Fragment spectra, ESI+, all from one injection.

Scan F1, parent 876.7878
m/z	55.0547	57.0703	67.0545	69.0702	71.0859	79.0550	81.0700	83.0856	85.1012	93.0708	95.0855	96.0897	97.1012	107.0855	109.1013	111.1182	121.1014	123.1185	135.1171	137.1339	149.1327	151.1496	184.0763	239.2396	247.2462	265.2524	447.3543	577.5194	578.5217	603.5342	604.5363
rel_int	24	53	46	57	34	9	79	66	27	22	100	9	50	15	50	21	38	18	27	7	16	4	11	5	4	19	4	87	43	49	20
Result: Small ions: 149.1327 C11H17+, 135.1171 C10H15+, 121.1014 C9H13+, 109.1013 C8H13+, 107.0855 C8H11+, 97.1012 C7H13+, 95.0855 C7H11+, 93.0708 C7H9+, 85.1012 C6H13+, 83.0856 C6H11+, 81.0700 C6H9+, 79.0550 C6H7+, 71.0859 C5H11+, 69.0702 C5H9+, 67.0545 C5H7+, 57.0703 C4H9+, 55.0547 C4H7+. Formula: undetermined. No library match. Retention 455 s.

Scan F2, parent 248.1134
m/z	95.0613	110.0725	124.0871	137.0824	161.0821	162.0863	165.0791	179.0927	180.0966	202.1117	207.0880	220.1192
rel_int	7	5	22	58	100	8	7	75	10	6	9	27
assignment	C5H7N2+	-	C6H10N3+	C6H9N4+	C8H9N4+	-	-	C8H11N4O+	-	-	C9H11N4O2+	C10H14N5O+
Result: Best ion formula, uncertain: C11H14N5O2+. Estimated probability 0.61. Retention 454 s.

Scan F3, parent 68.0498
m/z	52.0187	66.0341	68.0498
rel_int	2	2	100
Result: Likely formula C4H5N ([M+H]+, ion C4H6N+). Retention 438 s.

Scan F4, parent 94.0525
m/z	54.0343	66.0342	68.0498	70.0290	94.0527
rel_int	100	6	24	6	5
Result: Small ions: 66.0342 C4H4N+, 54.0343 C3H4N+. Formula: undetermined. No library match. Retention 441 s.

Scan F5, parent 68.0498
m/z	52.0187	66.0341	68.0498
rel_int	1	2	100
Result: Likely formula C4H5N ([M+H]+, ion C4H6N+). Retention 450 s.

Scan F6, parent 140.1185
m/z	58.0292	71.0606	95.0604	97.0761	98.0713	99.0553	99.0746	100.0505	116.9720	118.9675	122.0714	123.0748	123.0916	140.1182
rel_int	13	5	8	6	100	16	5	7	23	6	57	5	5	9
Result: Likely formula C7H13N3 ([M+H]+, ion C7H14N3+). Retention 441 s.

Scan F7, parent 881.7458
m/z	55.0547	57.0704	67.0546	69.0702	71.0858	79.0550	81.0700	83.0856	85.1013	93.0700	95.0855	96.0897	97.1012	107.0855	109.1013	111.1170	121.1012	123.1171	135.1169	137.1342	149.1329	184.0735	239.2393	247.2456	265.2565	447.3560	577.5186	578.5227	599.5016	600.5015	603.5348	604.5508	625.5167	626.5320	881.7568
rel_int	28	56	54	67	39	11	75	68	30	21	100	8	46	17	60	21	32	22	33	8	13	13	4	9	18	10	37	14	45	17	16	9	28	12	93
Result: Best ion formula, uncertain: C55H100NaO6+. Retention 443 s.

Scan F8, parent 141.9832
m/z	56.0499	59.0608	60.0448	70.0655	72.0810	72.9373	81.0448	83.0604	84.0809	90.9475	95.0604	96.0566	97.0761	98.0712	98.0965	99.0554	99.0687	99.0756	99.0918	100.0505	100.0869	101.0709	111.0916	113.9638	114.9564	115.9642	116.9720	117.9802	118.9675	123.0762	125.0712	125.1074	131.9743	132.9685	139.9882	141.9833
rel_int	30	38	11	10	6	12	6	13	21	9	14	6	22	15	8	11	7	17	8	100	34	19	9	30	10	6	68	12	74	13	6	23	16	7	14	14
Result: Likely inorganic or metal-containing ion. A better scan would help confirm this. Estimated probability 0.78. Retention 455 s.

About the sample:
Species: Mus musculus
Acquired on: Q-Exactive
Preparation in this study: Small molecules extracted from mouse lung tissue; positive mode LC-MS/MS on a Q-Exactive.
Latitude and longitude as deposited: 32.84 N, 117.26 W
Method: positive mode LC-MS/MS, Q-Exactive
Time: 8 weeks
Treatment: air control
Medium: high-fat diet
Material: lung tissue
Genotype: LDLR knockout
Setting: On counter
Project: Mouse Lung Tissue Extract
